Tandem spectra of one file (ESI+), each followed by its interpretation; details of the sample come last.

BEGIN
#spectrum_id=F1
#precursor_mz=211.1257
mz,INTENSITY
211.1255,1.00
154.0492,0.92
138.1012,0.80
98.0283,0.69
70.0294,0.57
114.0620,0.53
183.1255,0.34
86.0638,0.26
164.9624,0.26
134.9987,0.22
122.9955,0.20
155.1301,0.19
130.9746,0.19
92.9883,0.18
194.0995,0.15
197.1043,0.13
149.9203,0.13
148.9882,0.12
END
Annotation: Precursor loses NH3 to 194.0995. RT 585 s.

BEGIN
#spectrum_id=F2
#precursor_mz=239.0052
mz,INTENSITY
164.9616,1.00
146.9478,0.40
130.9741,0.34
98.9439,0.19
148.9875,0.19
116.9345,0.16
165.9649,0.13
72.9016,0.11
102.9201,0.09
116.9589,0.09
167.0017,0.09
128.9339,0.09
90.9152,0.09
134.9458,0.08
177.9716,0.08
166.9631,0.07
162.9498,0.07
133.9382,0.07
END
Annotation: Likely inorganic or metal-containing ion. RT 593 s.

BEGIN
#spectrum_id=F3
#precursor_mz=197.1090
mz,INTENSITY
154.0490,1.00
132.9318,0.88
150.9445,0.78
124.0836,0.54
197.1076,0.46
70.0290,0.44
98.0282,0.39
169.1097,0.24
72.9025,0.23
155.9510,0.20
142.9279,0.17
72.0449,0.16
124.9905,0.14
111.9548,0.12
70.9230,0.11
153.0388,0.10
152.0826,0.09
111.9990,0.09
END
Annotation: Likely inorganic or metal-containing ion. This scan alone may not settle the call. RT 584 s.

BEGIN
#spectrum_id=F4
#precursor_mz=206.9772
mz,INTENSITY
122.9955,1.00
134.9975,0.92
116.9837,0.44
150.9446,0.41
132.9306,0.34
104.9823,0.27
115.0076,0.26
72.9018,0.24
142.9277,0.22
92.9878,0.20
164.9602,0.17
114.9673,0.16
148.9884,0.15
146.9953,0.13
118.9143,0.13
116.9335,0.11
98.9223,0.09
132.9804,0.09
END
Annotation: Likely inorganic or metal-containing ion. RT 599 s.

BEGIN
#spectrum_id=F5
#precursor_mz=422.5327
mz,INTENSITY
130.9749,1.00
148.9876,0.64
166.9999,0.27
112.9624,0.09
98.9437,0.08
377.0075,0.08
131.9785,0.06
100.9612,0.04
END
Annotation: Likely inorganic or metal-containing ion. RT 584 s.

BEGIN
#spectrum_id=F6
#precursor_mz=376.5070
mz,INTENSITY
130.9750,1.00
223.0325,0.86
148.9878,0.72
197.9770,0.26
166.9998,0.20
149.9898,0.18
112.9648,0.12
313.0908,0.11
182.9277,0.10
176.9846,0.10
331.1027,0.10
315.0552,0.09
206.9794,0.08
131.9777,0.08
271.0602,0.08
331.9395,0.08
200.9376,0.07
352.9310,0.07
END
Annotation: Likely inorganic or metal-containing ion. This scan alone may not settle the call. RT 577 s.

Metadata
Organism: Staphylococcus sp.
Mass spectrometer: impact HD
Study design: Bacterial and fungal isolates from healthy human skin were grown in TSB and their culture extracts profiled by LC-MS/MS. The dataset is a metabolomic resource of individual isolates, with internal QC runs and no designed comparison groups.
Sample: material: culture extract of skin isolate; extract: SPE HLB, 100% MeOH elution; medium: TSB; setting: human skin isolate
Project: Human Skin Microbiome Isolates
